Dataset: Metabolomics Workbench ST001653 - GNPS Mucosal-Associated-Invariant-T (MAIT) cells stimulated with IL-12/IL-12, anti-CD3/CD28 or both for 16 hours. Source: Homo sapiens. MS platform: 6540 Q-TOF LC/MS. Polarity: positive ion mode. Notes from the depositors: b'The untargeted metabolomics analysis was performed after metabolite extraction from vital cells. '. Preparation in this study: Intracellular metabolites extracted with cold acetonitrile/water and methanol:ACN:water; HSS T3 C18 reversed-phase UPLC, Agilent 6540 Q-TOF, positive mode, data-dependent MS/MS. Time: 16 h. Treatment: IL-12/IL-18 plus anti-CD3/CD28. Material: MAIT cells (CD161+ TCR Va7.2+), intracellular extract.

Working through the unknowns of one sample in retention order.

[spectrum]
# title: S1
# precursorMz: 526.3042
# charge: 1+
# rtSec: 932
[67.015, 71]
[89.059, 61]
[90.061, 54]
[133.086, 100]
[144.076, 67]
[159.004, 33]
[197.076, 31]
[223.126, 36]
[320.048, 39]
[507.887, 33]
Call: By mass alone: 144.076 C5H10N3O2+, 133.086 C6H13O3+, 89.059 C4H9O2+. Often a marker: 133.086 (polyethylene glycol unit), 89.059 (polyethylene glycol unit); isomers are possible. No formula scored well. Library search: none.

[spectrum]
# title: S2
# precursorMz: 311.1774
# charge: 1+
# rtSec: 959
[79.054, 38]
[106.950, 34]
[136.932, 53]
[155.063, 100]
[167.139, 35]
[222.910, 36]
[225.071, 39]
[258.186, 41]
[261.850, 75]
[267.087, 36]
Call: By mass alone: 79.054 C6H7+. No formula scored well. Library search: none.

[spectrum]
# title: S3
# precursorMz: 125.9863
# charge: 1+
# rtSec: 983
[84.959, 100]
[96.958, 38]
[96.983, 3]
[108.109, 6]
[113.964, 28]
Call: Reads as inorganic or metal-containing ion. Estimated probability 0.65.

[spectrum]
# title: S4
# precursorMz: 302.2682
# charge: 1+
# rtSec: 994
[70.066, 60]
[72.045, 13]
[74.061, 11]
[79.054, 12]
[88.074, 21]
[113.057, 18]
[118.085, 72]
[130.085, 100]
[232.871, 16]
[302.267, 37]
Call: Best ion formula, uncertain: C17H36NO3+. This scan alone may not settle the call.

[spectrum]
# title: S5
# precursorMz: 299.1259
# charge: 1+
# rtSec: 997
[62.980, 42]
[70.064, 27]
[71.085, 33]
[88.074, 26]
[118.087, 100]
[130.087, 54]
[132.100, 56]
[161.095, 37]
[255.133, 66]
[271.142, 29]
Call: By mass alone: 130.087 C6H12NO2+, 118.087 C5H12NO2+, 71.085 C5H11+, 70.064 C4H8N+. Often a marker: 70.064 (proline immonium); isomers are possible. No formula scored well. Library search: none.

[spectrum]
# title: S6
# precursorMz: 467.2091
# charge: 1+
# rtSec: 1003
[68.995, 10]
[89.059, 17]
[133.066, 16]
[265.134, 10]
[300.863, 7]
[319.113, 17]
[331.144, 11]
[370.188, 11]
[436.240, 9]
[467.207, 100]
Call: By mass alone: 89.059 C4H9O2+. Often a marker: 89.059 (polyethylene glycol unit); isomers are possible. No formula scored well. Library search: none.

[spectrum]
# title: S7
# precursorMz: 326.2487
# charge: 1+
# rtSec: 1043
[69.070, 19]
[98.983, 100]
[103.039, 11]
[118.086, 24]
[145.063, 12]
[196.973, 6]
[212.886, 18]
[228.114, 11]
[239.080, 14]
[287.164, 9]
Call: By mass alone: 118.086 C5H12NO2+, 103.039 C4H7O3+, 69.070 C5H9+. No formula scored well. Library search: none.

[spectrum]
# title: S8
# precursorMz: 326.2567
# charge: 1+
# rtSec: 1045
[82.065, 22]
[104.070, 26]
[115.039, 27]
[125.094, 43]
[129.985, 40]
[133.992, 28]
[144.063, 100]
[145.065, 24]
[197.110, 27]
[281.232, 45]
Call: By mass alone: 115.039 C5H7O3+, 104.070 C4H10NO2+, 82.065 C5H8N+. No formula scored well. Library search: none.

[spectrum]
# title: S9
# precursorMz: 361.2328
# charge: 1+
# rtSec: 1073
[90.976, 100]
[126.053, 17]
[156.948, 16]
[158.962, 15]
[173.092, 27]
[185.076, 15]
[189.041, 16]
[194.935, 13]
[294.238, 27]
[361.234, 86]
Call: By mass alone: 173.092 C7H13N2O3+. No formula scored well. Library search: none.

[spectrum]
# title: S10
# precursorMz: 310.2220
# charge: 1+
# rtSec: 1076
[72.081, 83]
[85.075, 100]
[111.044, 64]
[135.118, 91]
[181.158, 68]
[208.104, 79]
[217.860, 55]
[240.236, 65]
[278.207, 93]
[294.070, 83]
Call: By mass alone: 85.075 C4H9N2+, 72.081 C4H10N+. No formula scored well. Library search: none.

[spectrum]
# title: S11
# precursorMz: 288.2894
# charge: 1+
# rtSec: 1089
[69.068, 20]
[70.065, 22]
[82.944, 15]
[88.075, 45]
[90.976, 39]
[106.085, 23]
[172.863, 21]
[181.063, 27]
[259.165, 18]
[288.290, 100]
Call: The ion is C17H38NO2+.

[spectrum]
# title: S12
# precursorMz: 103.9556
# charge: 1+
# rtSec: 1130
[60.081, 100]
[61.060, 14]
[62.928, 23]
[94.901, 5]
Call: Reads as inorganic or metal-containing ion. This scan alone may not settle the call. Estimated probability 0.74.

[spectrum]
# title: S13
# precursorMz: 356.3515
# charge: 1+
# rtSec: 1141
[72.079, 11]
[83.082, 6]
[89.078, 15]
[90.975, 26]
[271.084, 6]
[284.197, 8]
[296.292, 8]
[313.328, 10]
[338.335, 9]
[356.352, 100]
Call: Best ion formula, uncertain: C22H46NO2+. This scan alone may not settle the call.

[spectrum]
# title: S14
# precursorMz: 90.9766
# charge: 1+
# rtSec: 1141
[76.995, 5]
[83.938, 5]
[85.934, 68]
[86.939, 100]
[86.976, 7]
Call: Reads as inorganic or metal-containing ion. Estimated probability 0.65.

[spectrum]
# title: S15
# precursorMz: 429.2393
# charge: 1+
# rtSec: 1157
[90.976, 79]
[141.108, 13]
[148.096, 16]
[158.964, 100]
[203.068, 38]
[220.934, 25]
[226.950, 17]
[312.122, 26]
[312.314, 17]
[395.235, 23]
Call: By mass alone: 148.096 C6H14NO3+. No formula scored well. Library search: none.

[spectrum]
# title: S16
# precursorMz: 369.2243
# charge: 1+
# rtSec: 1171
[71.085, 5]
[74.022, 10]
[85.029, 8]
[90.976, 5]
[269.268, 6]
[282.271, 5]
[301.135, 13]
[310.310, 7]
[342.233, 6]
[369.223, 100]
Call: By mass alone: 85.029 C4H5O2+, 71.085 C5H11+. No formula scored well. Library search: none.

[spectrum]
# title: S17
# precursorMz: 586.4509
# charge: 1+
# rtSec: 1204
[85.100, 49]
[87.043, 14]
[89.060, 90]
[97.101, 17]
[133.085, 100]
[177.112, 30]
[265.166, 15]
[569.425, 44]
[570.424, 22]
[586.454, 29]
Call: Tentatively CCCCCCCCCCCOCCOCCOCCOCCOCCOCCOCCOCCOCCO or a related isomer (C29H60O10, [M+NH4]+). Class: Organooxygen compounds. Estimated probability 0.58.
Ranked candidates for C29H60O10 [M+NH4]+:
  CCCCCCCCCCCOCCOCCOCCOCCOCCOCCOCCOCCOCCO (0.58)
  other (0.42)
Peaks:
  85.100 = C6H13+
  89.060 = C4H9O2+
  97.101 = C7H13+
  133.085 = C6H13O3+
  177.112 = C8H17O4+
  265.166 = C15H23NO3+•
  569.425 = C29H61O10+ (NH3 lost)
  586.454 = C29H64NO10+ (precursor)

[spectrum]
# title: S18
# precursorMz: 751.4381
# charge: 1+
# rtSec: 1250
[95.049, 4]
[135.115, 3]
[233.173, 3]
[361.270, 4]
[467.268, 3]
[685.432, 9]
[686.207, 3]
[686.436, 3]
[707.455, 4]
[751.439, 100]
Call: Best ion formula, uncertain: C42H64NaO10+.

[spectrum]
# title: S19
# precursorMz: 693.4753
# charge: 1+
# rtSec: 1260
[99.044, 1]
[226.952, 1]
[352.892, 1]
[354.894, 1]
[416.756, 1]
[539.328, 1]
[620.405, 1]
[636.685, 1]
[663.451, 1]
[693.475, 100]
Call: Best ion formula, uncertain: C34H70NaO12+. Another ion of the same compound would help confirm this.

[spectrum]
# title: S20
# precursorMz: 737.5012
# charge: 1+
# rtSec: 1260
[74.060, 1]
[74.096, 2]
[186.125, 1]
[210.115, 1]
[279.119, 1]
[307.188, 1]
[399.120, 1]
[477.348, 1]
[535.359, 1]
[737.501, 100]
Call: Best ion formula, uncertain: C36H74NaO13+. This scan alone may not settle the call.

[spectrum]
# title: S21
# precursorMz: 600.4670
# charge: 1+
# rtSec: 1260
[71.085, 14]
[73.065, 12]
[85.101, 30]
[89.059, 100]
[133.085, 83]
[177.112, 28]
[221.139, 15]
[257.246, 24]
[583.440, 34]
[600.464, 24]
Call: The ion is C30H66NO10+. This scan alone may not settle the call. Estimated probability 0.98.
Peaks:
  71.085 = C5H11+
  73.065 = C4H9O+
  85.101 = C6H13+
  89.059 = C4H9O2+
  133.085 = C6H13O3+
  177.112 = C8H17O4+
  221.139 = C10H21O5+
  257.246 = C16H33O2+
  583.440 = C30H63O10+ (NH3 lost)
  600.464 = C30H66NO10+ (precursor)

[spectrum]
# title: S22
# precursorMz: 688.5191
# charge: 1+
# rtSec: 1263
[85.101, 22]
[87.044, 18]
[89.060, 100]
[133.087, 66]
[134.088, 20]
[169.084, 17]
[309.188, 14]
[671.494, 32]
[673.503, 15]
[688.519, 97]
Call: Ion C34H74NO12+, likely [M+NH4]+ of C34H70O12; structure open.

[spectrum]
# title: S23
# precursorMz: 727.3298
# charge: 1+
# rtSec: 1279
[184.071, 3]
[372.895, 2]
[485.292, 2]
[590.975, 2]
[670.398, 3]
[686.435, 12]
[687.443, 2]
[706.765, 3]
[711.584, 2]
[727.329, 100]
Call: No formula scored well. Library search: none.

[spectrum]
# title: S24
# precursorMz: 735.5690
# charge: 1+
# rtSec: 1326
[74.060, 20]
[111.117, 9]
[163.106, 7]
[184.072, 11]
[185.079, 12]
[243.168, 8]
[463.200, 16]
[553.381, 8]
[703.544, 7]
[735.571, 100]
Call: Precursor loses CH4O to 703.544. By mass alone: 111.117 C8H15+, 74.060 C3H8NO+. No formula scored well. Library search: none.

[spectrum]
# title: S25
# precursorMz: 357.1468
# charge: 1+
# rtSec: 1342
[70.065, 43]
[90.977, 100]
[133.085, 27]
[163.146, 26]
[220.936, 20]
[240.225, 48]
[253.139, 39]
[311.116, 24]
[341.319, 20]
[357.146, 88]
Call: By mass alone: 70.065 C4H8N+. Often a marker: 70.065 (proline immonium); isomers are possible. No formula scored well. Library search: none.

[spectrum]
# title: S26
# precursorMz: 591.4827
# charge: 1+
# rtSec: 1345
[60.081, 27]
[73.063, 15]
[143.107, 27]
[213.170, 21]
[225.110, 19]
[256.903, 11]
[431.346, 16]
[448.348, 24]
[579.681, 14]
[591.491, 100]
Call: By mass alone: 143.107 C8H15O2+, 60.081 C3H10N+. No formula scored well. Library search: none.

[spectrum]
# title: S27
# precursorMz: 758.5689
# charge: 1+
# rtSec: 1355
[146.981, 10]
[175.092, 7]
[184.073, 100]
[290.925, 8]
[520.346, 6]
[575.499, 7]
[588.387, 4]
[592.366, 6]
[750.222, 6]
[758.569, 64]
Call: Ion C42H81NO8P+, likely [M+H]+ of C42H80NO8P; structure open. Class: Glycerophospholipids. Estimated probability 0.92.
Peaks:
  184.073 = C5H15NO4P+
  575.499 = C37H67O4+
  758.569 = C42H81NO8P+ (precursor)

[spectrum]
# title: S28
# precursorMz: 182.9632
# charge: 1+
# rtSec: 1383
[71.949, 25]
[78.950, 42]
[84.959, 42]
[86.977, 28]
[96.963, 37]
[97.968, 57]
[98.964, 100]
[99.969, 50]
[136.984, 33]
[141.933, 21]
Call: Reads as inorganic or metal-containing ion. Estimated probability 0.65.

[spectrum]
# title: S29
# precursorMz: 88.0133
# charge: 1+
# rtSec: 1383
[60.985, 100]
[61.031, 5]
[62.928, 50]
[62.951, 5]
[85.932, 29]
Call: Reads as inorganic or metal-containing ion. Estimated probability 0.65.

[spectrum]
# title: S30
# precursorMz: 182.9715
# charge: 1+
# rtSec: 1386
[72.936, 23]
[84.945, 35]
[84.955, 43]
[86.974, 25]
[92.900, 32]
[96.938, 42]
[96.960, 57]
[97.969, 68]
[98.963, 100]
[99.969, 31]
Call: Reads as inorganic or metal-containing ion. Estimated probability 0.65.

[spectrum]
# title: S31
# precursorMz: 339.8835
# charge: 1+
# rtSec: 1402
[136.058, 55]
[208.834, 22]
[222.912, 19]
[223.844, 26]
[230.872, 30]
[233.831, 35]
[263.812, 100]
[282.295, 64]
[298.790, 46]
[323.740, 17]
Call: Reads as inorganic or metal-containing ion. Estimated probability 0.65.

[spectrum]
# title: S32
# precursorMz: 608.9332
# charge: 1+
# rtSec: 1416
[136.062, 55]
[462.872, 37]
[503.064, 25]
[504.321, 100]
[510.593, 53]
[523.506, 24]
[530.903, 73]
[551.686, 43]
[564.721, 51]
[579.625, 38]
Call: Reads as inorganic or metal-containing ion. Estimated probability 0.65.

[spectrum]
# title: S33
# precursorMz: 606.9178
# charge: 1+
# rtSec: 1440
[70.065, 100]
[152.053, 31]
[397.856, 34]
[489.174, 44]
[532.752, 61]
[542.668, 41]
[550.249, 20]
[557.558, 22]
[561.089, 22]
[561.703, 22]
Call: Reads as inorganic or metal-containing ion. Estimated probability 0.65.
